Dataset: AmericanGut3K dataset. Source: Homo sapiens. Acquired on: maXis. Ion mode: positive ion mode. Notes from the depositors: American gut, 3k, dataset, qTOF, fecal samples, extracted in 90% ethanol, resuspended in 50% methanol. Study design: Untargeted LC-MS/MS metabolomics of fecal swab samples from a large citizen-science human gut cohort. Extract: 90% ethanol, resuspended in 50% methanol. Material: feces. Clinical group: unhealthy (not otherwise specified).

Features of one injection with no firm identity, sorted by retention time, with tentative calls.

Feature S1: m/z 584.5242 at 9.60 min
- >30%: 524.5021 [C33H66NO3+], 584.5249 [C35H70NO5+ precursor], 566.5137 [C35H68NO4+], 567.5164, 252.2714
- 5-30%: 525.5098, 537.5306, 582.8815, 582.3708, 312.3041, 558.0152, 266.2509, 283.2610 [C18H35O2+], 253.2723
Result: Best ion formula, uncertain: C35H70NO5+. Estimated probability 0.80.

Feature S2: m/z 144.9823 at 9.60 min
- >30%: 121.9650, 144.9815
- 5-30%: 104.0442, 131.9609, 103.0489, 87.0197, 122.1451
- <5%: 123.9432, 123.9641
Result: Best ion formula, uncertain: C5H2N2NaS+. A better scan would help confirm this. Much of the strong signal is not assigned to this ion.

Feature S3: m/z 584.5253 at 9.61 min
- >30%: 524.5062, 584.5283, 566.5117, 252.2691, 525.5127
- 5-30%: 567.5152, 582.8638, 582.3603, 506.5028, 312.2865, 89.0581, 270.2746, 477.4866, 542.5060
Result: Neutral losses: H2O to 566.5117, C2H4O2 to 524.5062. Low-mass fragments fit 89.0581 C4H9O2+. No formula scored well. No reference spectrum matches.

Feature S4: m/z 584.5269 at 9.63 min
- >30%: 584.5236 [C35H70NO5+ precursor], 524.5051 [C33H66NO3+], 566.5146 [C35H68NO4+], 525.5112, 270.2787 [C17H36NO+]
- 5-30%: 252.2667 [C17H34N+], 567.5095, 582.3655, 506.5000, 582.8661, 537.5396, 248.8614, 477.4757, 160.0362
Result: Likely formula C35H69NO5 ([M+H]+, ion C35H70NO5+). A better scan would help confirm this. Estimated probability 0.89.

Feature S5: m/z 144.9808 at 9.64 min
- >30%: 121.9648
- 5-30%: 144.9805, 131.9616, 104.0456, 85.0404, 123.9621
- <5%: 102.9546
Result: Best ion formula, uncertain: C2H7ClO3P+. A better scan would help confirm this. Much of the strong signal is not assigned to this ion.

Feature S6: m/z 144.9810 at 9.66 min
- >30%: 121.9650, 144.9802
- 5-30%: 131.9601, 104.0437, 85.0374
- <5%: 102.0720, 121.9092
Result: Best ion formula, uncertain: C2H7ClO3P+. A better scan would help confirm this. Much of the strong signal is not assigned to this ion.

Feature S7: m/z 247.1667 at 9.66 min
- >30%: 124.0859 [C6H10N3+]
- 5-30%: 247.1666 [C12H19N6+ precursor], 125.0882, 189.1184, 83.0602 [C4H7N2+], 165.1160
- <5%: 207.1393, 80.9450, 230.1416, 149.0885, 218.1460, 90.9749, 159.0386, 206.1367
Result: The ion is C12H19N6+. A better scan would help confirm this. Estimated probability 0.97.

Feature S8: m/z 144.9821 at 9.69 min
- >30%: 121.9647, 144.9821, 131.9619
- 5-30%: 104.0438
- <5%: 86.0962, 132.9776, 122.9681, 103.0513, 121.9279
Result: Likely inorganic or metal-containing ion. Estimated probability 0.80.

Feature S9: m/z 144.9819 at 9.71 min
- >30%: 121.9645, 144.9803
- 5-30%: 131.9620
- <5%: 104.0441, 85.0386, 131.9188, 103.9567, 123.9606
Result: Likely inorganic or metal-containing ion. Estimated probability 0.80.

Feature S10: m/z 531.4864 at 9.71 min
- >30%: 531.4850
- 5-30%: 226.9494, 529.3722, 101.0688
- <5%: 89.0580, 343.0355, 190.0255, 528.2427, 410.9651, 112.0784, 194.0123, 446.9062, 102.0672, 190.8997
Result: Best ion formula, uncertain: C32H64N2NaO2+. Another ion of the same compound would help confirm this.

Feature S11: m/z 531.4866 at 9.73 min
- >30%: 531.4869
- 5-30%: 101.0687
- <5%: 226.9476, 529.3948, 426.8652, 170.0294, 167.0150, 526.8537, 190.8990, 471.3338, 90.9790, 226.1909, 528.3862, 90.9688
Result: Best ion formula, uncertain: C32H64N2NaO2+. Another ion of the same compound would help confirm this.

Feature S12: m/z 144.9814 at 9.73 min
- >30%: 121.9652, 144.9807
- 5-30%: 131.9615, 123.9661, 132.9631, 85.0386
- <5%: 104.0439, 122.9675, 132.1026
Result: Likely inorganic or metal-containing ion. Estimated probability 0.80.

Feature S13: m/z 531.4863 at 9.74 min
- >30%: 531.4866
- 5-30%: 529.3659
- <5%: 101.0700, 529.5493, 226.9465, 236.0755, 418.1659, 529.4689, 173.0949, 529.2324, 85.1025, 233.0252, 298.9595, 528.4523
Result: Best ion formula, uncertain: C32H64N2NaO2+. Another ion of the same compound would help confirm this.

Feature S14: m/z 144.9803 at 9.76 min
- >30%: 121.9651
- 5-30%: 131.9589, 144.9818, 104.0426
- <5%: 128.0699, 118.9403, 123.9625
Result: Best ion formula, uncertain: C2H7ClO3P+. A better scan would help confirm this. Much of the strong signal is not assigned to this ion.

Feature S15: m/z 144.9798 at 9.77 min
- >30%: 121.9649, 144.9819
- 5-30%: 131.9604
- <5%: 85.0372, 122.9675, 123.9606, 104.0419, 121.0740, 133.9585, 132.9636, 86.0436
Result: Likely inorganic or metal-containing ion. Estimated probability 0.80.

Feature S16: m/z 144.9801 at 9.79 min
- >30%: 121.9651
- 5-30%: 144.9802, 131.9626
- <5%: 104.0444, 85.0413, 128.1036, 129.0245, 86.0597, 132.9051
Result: Best ion formula, uncertain: C2H7ClO3P+. A better scan would help confirm this. Much of the strong signal is not assigned to this ion.

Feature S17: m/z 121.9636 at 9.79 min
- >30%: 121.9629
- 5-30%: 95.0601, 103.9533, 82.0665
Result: Likely inorganic or metal-containing ion. A better scan would help confirm this. Estimated probability 0.76.

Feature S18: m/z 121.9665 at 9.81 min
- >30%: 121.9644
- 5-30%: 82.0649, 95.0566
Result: Likely inorganic or metal-containing ion. A better scan would help confirm this. Estimated probability 0.75.

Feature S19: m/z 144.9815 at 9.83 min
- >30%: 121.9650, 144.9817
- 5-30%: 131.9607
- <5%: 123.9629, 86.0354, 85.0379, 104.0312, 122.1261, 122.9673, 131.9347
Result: Likely inorganic or metal-containing ion. Estimated probability 0.80.

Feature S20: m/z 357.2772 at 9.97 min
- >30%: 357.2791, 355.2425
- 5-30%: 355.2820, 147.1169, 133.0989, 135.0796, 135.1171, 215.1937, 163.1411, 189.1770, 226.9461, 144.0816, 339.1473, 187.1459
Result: Best ion formula, uncertain: C24H37O2+. A better scan would help confirm this.

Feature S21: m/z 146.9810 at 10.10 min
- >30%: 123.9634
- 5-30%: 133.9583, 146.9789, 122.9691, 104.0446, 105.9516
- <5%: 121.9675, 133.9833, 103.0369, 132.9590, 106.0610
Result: Likely inorganic or metal-containing ion. Estimated probability 0.80.

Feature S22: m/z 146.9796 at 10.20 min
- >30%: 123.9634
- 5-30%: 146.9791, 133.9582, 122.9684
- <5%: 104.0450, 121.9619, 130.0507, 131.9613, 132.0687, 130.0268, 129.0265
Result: Likely inorganic or metal-containing ion. Estimated probability 0.80.

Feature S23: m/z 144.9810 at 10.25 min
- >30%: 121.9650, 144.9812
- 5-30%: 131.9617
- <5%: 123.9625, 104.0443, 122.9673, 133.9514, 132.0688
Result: Likely inorganic or metal-containing ion. Estimated probability 0.80.

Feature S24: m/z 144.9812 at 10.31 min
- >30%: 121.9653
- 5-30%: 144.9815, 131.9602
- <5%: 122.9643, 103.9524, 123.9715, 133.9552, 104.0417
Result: Likely inorganic or metal-containing ion. Estimated probability 0.80.

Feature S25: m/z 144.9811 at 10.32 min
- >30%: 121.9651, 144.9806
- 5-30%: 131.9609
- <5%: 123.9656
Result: Likely inorganic or metal-containing ion. Estimated probability 0.80.

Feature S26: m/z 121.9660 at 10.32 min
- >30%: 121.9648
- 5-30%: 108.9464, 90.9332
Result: Likely inorganic or metal-containing ion. Estimated probability 0.80.

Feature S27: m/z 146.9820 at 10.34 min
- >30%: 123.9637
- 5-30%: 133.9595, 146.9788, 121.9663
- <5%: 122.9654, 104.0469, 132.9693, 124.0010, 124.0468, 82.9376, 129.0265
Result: Likely inorganic or metal-containing ion. Estimated probability 0.80.

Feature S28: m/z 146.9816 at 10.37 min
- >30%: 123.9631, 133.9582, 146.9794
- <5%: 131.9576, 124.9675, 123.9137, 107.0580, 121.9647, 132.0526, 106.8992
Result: Likely inorganic or metal-containing ion. Estimated probability 0.80.

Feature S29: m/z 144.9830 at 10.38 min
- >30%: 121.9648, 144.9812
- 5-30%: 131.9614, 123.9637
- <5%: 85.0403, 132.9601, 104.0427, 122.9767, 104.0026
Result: Best ion formula, uncertain: C5H2N2NaS+. A better scan would help confirm this. Much of the strong signal is not assigned to this ion.
